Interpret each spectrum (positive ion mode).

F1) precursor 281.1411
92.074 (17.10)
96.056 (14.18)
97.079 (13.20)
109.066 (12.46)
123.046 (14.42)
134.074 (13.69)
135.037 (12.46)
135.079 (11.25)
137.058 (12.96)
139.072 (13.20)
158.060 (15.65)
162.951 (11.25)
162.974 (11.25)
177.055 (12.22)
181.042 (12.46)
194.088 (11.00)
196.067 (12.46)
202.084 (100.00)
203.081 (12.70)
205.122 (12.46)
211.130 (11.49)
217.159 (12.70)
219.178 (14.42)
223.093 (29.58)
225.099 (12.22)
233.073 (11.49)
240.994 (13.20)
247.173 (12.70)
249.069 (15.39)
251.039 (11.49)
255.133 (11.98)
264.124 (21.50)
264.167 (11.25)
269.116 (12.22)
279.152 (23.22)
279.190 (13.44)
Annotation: Tentative composition C15H21O5+. This scan alone may not settle the call. Observed at 183 s.

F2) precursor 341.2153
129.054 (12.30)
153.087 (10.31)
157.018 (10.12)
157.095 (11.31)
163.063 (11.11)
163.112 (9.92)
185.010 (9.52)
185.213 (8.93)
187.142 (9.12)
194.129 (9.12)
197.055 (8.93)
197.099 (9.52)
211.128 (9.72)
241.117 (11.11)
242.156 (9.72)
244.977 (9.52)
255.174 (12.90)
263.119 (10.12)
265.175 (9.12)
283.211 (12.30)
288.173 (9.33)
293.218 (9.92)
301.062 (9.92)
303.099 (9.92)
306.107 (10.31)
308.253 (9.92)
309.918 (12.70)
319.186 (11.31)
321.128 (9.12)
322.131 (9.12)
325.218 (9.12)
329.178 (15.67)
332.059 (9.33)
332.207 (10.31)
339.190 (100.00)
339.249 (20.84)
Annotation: Tentative composition C22H29O3+. This scan alone may not settle the call. Much of the strong signal is not assigned to this ion. Observed at 274 s.

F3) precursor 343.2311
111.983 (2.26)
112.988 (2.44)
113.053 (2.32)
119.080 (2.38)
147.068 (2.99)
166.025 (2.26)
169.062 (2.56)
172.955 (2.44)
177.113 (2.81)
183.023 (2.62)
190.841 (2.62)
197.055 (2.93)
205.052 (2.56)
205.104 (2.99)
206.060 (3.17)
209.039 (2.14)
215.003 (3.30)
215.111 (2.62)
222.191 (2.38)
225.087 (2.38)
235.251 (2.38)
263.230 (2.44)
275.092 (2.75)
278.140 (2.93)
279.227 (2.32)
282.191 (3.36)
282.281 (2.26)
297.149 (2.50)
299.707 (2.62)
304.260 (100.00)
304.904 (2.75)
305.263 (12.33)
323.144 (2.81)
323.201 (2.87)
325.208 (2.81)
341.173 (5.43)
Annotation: Tentative composition C22H31O3+. This scan alone may not settle the call. Much of the strong signal is not assigned to this ion. Observed at 449 s.

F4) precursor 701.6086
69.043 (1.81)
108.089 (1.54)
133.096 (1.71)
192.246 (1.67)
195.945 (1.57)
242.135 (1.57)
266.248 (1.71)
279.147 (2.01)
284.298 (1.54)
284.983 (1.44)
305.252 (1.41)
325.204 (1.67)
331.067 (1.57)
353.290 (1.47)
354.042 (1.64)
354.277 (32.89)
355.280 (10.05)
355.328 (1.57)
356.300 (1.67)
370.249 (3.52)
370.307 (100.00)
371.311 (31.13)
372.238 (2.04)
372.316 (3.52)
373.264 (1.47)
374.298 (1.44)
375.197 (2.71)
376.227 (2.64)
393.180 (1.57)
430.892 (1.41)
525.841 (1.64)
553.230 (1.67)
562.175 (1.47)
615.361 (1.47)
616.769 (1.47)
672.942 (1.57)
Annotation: Tentative composition C43H82NaO5+. Another ion of the same compound would help confirm this. Confidence 0.77. Observed at 515 s.

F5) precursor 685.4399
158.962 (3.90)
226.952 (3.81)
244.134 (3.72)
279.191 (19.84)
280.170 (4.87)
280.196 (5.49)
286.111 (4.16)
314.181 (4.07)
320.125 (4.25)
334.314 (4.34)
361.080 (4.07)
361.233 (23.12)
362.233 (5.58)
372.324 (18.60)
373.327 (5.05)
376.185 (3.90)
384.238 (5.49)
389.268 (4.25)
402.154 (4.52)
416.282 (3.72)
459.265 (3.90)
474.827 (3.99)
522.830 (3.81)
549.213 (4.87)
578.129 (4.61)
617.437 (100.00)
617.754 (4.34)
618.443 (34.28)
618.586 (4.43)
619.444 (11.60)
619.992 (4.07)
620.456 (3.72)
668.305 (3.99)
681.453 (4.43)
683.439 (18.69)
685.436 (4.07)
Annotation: Tentative composition C42H63NaO4P+. Another ion of the same compound would help confirm this. Observed at 553 s.

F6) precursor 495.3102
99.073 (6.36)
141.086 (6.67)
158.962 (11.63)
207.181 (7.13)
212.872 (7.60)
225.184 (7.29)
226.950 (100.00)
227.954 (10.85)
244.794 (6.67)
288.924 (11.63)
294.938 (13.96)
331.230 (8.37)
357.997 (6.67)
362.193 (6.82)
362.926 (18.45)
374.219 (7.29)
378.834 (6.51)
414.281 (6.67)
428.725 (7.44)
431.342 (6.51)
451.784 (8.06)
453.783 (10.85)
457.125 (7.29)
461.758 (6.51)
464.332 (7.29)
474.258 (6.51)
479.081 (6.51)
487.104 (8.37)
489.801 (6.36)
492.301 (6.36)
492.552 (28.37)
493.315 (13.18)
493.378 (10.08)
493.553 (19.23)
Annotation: Tentative composition C29H44NaO5+. Another ion of the same compound would help confirm this. Observed at 607 s.

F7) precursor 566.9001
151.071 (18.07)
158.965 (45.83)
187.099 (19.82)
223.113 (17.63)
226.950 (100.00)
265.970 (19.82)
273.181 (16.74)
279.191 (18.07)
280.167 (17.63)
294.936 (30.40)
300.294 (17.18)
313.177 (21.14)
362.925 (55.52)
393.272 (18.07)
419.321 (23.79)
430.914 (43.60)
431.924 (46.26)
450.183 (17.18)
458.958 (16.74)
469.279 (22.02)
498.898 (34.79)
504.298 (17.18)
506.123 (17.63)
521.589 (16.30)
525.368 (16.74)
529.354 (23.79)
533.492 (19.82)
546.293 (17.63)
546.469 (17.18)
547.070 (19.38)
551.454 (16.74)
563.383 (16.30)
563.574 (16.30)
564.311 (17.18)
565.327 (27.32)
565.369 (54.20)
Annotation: Likely inorganic or metal-containing ion. This scan alone may not settle the call. Confidence 0.60. Observed at 615 s.

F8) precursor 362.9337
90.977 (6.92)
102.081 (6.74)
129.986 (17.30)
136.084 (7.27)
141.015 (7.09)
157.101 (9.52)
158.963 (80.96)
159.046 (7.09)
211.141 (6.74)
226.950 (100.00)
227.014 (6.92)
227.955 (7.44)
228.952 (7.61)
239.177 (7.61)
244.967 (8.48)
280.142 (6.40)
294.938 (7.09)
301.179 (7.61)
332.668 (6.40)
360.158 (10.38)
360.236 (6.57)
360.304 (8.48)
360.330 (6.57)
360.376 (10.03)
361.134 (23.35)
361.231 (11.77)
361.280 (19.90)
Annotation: Likely inorganic or metal-containing ion. This scan alone may not settle the call. Confidence 0.64. Observed at 648 s.

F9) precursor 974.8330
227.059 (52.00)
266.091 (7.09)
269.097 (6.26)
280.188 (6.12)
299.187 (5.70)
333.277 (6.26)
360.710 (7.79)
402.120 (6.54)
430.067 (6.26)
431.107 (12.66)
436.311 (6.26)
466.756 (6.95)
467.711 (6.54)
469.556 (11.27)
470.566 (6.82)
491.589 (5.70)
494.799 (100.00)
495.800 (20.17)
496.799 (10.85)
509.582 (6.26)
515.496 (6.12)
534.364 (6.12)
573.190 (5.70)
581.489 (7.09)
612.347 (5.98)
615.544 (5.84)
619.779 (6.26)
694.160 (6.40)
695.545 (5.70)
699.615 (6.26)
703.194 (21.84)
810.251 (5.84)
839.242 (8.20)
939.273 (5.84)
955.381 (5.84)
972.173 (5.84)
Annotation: Tentative composition C58H113NNaO8+. Another ion of the same compound would help confirm this. Much of the strong signal is not assigned to this ion. Observed at 675 s.

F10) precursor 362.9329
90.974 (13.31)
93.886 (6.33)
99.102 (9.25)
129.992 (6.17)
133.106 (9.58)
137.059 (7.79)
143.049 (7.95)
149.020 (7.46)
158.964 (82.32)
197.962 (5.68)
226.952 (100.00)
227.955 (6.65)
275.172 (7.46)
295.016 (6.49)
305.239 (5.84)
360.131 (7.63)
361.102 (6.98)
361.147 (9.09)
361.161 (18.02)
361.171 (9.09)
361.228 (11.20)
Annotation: Likely inorganic or metal-containing ion. Confidence 0.80. Observed at 683 s.

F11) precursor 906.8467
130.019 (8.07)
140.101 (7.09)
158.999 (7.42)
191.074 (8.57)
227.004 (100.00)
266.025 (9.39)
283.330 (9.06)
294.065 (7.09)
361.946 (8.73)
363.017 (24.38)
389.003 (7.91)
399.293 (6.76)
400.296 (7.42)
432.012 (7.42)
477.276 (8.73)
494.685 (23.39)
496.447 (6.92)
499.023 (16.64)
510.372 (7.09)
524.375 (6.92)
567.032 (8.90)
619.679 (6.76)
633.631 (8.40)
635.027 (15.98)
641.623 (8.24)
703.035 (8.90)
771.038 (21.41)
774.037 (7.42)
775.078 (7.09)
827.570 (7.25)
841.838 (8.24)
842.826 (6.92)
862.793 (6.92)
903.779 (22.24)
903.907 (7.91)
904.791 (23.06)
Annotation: Fragments: 862.793 C54H104NO6+, 619.679 C43H87O+, 496.447 C34H58NO+. Tentative composition C57H112NO6+. Much of the strong signal is not assigned to this ion. Observed at 692 s.

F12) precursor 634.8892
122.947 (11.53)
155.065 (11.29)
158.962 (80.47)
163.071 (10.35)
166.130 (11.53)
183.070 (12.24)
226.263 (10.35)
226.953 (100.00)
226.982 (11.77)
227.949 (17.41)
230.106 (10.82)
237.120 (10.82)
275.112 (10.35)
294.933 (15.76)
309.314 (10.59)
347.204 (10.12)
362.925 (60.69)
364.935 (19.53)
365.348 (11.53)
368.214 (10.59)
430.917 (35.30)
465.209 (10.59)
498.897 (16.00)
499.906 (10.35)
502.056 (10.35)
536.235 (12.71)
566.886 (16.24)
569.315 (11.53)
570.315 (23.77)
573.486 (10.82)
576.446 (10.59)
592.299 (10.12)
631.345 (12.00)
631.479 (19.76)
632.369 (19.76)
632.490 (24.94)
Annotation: Likely inorganic or metal-containing ion. This scan alone may not settle the call. Confidence 0.72. Observed at 708 s.

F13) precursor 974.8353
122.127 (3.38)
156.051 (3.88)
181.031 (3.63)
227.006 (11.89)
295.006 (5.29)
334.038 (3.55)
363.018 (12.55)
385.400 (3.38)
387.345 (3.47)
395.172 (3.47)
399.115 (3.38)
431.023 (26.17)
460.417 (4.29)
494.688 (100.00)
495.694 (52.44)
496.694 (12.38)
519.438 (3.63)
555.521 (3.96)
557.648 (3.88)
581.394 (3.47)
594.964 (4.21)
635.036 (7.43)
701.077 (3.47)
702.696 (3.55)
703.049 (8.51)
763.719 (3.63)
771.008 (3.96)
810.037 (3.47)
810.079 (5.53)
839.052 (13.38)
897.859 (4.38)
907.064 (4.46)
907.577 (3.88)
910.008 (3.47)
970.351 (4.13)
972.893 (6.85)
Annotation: Tentative composition C58H113NNaO8+. Another ion of the same compound would help confirm this. Much of the strong signal is not assigned to this ion. Observed at 714 s.

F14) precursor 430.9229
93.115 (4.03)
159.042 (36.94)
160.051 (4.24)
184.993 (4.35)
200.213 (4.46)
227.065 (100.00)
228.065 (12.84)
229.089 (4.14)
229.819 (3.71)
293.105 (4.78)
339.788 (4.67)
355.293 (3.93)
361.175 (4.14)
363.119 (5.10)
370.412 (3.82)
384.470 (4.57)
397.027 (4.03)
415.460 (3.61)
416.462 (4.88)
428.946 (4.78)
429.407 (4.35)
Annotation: Likely inorganic or metal-containing ion. This scan alone may not settle the call. Confidence 0.56. Observed at 740 s.

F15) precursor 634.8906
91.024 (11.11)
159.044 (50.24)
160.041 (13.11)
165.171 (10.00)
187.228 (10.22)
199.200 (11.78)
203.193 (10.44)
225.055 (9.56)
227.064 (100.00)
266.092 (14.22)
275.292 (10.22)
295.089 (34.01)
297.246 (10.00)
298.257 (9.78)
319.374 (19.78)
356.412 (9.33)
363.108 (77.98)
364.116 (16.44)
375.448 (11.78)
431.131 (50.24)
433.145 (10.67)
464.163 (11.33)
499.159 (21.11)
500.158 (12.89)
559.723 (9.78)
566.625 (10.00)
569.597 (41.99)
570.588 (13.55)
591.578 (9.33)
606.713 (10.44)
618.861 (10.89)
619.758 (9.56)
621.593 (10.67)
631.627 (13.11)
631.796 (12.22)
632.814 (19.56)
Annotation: Likely inorganic or metal-containing ion. This scan alone may not settle the call. Confidence 0.68. Observed at 742 s.

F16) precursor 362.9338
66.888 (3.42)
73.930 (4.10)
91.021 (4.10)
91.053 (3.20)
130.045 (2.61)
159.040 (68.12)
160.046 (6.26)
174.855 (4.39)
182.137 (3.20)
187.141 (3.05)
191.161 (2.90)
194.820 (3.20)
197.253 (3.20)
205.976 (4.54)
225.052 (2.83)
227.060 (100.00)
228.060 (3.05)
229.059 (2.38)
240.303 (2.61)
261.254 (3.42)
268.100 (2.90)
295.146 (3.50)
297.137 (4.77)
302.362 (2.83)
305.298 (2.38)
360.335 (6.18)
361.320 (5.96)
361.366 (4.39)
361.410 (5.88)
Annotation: Likely inorganic or metal-containing ion. This scan alone may not settle the call. Confidence 0.51. Observed at 747 s.

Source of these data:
Sample origin: Cyanobacteria
Instrument: maXis
Preparation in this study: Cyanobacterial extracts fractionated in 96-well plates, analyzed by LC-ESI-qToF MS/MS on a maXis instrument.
Sample: method: LC-ESI-qToF MS/MS, maXis
Study: Cyanobacteria
